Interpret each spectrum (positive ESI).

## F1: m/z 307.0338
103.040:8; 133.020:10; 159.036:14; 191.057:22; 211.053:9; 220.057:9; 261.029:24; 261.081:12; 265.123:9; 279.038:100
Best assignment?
Precursor loses CO to 279.038, CH2O2 to 261.029. Candidate ion formulas, none certain: C11H16ClN2O2S2+ 0.14. It comes off at 1.1 min.

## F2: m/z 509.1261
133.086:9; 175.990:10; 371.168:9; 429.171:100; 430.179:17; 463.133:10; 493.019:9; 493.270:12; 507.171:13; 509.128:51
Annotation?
No confident match or formula. It comes off at 2.4 min.

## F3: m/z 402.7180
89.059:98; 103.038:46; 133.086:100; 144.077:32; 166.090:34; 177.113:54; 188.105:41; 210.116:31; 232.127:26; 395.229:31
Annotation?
Small ions: 103.038 C4H7O3+, 89.059 C4H9O2+. Often a marker: 89.059 (polyethylene glycol unit); isomers are possible. It comes off at 3.3 min.

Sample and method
Source: Homo sapiens
Instrument: maXis
Preparation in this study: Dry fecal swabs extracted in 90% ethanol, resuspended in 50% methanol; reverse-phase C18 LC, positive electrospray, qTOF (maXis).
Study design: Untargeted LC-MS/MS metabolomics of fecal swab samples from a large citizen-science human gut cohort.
Material: feces
Extract: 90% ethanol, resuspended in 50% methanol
Clinical group: healthy
Data set: AmericanGut3K dataset
Repository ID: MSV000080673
